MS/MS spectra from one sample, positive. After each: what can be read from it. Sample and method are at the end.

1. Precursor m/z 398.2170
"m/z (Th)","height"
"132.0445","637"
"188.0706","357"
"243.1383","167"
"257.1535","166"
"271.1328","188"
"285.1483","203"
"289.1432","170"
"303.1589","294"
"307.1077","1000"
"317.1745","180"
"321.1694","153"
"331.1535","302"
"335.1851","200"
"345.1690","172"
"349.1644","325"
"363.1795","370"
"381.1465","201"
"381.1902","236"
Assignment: Ion formula probably C20H32NO7+. It comes off at 8.0 min.
Assigned peaks: 188.0706 C11H10NO2+; 257.1535 C17H21O2+; 271.1328 C17H19O3+; 285.1483 C18H21O3+; 289.1432 C17H21O4+; 303.1589 C18H23O4+ loss of C2H9NO3; 317.1745 C19H25O4+ loss of CH7NO3; 321.1694 C18H25O5+ loss of C2H7NO2; 335.1851 C19H27O5+ loss of CH5NO2; 349.1644 C19H25O6+ loss of CH7NO

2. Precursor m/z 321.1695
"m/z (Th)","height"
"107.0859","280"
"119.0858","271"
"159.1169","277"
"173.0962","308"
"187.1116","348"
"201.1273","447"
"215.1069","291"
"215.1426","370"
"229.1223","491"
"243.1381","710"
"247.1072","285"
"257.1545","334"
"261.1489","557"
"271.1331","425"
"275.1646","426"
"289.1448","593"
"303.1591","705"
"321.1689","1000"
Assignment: C18H25O5+; most likely C18H24O5 as [M+H]+. No structure assigned. It comes off at 8.0 min.
Assigned peaks: 107.0859 C8H11+; 119.0858 C9H11+; 159.1169 C12H15+; 173.0962 C12H13O+; 187.1116 C13H15O+; 201.1273 C14H17O+; 215.1069 C14H15O2+; 215.1426 C15H19O+; 229.1223 C15H17O2+ loss of C3H8O3; 243.1381 C16H19O2+ loss of C2H6O3; 257.1545 C17H21O2+ loss of CH2O2 + H2O; 261.1489 C16H21O3+ loss of C2H4O2; 271.1331 C17H19O3+ loss of CH6O2; 275.1646 C17H23O3+ loss of CH2O2; 289.1448 C17H21O4+ loss of CH4O; 303.1591 C18H23O4+ loss of H2O; 321.1689 C18H25O5+ (precursor)

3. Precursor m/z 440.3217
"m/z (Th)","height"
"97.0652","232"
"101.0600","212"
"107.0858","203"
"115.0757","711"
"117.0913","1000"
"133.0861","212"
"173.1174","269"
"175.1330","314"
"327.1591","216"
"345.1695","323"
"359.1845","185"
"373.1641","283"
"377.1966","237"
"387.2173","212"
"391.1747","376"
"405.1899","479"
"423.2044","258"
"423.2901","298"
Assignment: C21H46NO8+; most likely C21H42O8 as [M+NH4]+. No structure assigned. A better scan would help confirm this. It comes off at 7.9 min.
Assigned peaks: 97.0652 C6H9O+; 101.0600 C5H9O2+; 107.0858 C8H11+; 115.0757 C6H11O2+; 117.0913 C6H13O2+; 133.0861 C6H13O3+; 173.1174 C9H17O3+; 175.1330 C9H19O3+

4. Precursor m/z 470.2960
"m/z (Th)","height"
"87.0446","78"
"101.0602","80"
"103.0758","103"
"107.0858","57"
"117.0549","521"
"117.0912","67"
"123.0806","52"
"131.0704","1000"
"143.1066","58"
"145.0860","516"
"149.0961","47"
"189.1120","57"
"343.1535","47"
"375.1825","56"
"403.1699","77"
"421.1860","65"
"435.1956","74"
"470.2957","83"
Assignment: C21H44NO10+; most likely C21H40O10 as [M+NH4]+. No structure assigned. A better scan would help confirm this. It comes off at 7.9 min.
Possible structures for C21H40O10 [M+NH4]+ (probability): C=COCCOCCOCCOCCOCCOCCOCCOCCC(=O)OCC (0.14); something else (0.86)
Assigned peaks: 87.0446 C4H7O2+; 101.0602 C5H9O2+; 103.0758 C5H11O2+; 107.0858 C8H11+; 117.0549 C5H9O3+; 117.0912 C6H13O2+; 123.0806 C8H11O+; 131.0704 C6H11O3+; 143.1066 C8H15O2+; 145.0860 C7H13O3+; 149.0961 C10H13O+; 189.1120 C9H17O4+; 470.2957 C21H44NO10+ (precursor)

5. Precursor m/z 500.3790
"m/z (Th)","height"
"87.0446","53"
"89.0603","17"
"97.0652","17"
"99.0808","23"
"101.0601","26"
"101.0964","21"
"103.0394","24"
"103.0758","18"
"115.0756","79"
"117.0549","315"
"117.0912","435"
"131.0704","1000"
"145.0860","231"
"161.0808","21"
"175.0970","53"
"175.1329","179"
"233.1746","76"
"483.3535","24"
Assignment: Likely PPG (8), CC(O)COC(C)COC(C)COC(C)COC(C)COC(C)COC(C)COC(C)CO or a close isomer (C24H50O9, [M+NH4]+). Class: Organooxygen compounds. It comes off at 7.7 min.
Possible structures for C24H50O9 [M+NH4]+ (probability): PPG (8), CC(O)COC(C)COC(C)COC(C)COC(C)COC(C)COC(C)COC(C)CO (0.22); OCCCOCCCOCCCOCCCOCCCOCCCOCCCOCCCO (0.10); something else (0.68)
Assigned peaks: 87.0446 C4H7O2+; 115.0756 C6H11O2+; 117.0549 C5H9O3+; 117.0912 C6H13O2+; 131.0704 C6H11O3+; 145.0860 C7H13O3+; 175.0970 C8H15O4+; 175.1329 C9H19O3+; 233.1746 C12H25O4+

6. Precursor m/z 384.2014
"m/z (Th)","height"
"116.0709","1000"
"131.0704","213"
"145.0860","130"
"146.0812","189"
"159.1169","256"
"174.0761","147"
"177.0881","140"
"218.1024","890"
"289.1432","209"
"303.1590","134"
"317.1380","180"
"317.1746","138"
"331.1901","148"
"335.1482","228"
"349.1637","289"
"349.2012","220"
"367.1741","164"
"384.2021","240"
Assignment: Ion formula probably C19H30NO7+. It comes off at 8.0 min.
Assigned peaks: 116.0709 C5H10NO2+; 131.0704 C6H11O3+; 145.0860 C7H13O3+; 146.0812 C6H12NO3+; 159.1169 C12H15+; 174.0761 C7H12NO4+; 218.1024 C9H16NO5+; 289.1432 C17H21O4+ loss of C2H9NO3; 303.1590 C18H23O4+ loss of CH7NO3; 317.1380 C18H21O5+ loss of CH9NO2; 384.2021 C19H30NO7+ (precursor)

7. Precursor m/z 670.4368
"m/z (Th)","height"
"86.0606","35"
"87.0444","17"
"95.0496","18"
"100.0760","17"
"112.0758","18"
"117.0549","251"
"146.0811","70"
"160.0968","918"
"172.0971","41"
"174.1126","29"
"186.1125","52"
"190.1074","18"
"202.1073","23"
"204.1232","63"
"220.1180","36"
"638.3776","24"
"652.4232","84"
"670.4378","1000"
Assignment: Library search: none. Ranked ion formulas (unconfirmed): C32H64NO13+ 0.89. Assuming C32H64NO13+: main product ions: 204.1232 C9H18NO4+, 186.1125 C9H16NO3+, 172.0971 C8H14NO3+, 160.0968 C7H14NO3+, 146.0811 C6H12NO3+, 117.0549 C5H9O3+. It comes off at 7.9 min.

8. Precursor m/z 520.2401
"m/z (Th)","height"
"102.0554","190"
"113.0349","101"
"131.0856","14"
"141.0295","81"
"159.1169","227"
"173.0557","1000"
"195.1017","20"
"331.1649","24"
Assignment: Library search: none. Ranked ion formulas (unconfirmed): C24H34N5O8+ 0.27. Fragments with one fitting formula: 173.0557 C6H9N2O4+, 159.1169 C12H15+, 141.0295 C5H5N2O3+, 113.0349 C4H5N2O2+, 102.0554 C4H8NO2+. It comes off at 8.0 min.

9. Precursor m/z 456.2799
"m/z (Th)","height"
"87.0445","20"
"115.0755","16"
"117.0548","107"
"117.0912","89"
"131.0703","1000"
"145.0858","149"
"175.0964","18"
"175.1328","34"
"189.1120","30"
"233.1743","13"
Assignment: C20H42NO10+; most likely C20H38O10 as [M+NH4]+. No structure assigned. It comes off at 7.8 min.
Assigned peaks: 117.0548 C5H9O3+; 117.0912 C6H13O2+; 131.0703 C6H11O3+; 145.0858 C7H13O3+

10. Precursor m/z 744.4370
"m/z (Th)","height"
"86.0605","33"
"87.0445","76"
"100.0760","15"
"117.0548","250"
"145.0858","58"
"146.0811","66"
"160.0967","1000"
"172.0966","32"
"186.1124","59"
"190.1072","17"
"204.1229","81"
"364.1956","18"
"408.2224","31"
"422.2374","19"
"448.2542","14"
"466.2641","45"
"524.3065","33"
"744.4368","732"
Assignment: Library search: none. Ranked ion formulas (unconfirmed): C34H66NO16+ 0.80. Assuming C34H66NO16+: fragment formulas: 466.2641 C21H40NO10+, 204.1229 C9H18NO4+, 186.1124 C9H16NO3+, 160.0967 C7H14NO3+, 145.0858 C7H13O3+, 117.0548 C5H9O3+, 87.0445 C4H7O2+. It comes off at 7.8 min.

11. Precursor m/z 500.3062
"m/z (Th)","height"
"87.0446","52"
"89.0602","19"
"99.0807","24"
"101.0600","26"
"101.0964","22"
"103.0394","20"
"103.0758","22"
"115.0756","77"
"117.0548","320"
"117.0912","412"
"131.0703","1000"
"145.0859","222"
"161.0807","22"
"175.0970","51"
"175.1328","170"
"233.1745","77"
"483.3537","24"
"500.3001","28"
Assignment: Ion formula probably C22H46NO11+. It comes off at 7.7 min.
Assigned peaks: 87.0446 C4H7O2+; 115.0756 C6H11O2+; 117.0548 C5H9O3+; 117.0912 C6H13O2+; 131.0703 C6H11O3+; 145.0859 C7H13O3+; 175.0970 C8H15O4+; 175.1328 C9H19O3+; 233.1745 C12H25O4+

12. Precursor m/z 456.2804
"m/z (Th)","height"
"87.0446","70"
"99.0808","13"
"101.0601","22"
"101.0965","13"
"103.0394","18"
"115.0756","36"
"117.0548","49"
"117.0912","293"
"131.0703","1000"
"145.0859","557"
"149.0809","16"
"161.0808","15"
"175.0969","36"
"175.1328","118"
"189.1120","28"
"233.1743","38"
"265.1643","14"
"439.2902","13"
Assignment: C20H42NO10+; most likely C20H38O10 as [M+NH4]+. No structure assigned. It comes off at 7.7 min.
Assigned peaks: 87.0446 C4H7O2+; 117.0548 C5H9O3+; 117.0912 C6H13O2+; 131.0703 C6H11O3+; 145.0859 C7H13O3+; 175.1328 C9H19O3+

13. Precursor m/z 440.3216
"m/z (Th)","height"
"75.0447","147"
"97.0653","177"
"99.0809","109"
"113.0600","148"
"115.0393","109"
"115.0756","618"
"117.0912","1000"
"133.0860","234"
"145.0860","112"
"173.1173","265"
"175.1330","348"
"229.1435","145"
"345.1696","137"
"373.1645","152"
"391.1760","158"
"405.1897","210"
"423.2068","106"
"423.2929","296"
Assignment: C21H46NO8+; most likely C21H42O8 as [M+NH4]+. No structure assigned. It comes off at 7.7 min.
Assigned peaks: 75.0447 C3H7O2+; 97.0653 C6H9O+; 99.0809 C6H11O+; 113.0600 C6H9O2+; 115.0393 C5H7O3+; 115.0756 C6H11O2+; 117.0912 C6H13O2+; 133.0860 C6H13O3+; 145.0860 C7H13O3+; 173.1173 C9H17O3+; 175.1330 C9H19O3+; 229.1435 C12H21O4+

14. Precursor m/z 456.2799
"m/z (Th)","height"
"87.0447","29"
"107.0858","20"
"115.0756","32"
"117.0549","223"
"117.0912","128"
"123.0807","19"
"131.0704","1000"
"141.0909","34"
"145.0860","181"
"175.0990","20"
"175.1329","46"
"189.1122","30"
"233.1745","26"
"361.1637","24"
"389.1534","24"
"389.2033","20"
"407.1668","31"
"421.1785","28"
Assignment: C20H42NO10+; most likely C20H38O10 as [M+NH4]+. No structure assigned. It comes off at 7.9 min.
Assigned peaks: 117.0549 C5H9O3+; 117.0912 C6H13O2+; 131.0704 C6H11O3+; 145.0860 C7H13O3+; 175.1329 C9H19O3+

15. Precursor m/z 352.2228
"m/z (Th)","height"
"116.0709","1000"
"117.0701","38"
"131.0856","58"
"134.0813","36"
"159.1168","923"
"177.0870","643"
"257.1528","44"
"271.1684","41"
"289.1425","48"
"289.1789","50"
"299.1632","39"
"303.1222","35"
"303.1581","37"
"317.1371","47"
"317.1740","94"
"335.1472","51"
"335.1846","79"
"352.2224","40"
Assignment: Ion formula probably C18H30N3O4+. It comes off at 7.9 min.
Assigned peaks: 116.0709 C5H10NO2+; 131.0856 C10H11+; 159.1168 C12H15+; 177.0870 C6H13N2O4+; 352.2224 C18H30N3O4+ (precursor)

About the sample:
Source given for the study: environmental samples
MS platform: Q Exactive
Study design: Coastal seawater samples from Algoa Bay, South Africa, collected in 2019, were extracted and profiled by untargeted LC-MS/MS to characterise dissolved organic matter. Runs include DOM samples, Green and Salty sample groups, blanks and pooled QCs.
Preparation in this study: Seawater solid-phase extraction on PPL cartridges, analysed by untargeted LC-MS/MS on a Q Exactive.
Extract: PPL solid-phase extraction
Material: coastal sea water DOM
Title: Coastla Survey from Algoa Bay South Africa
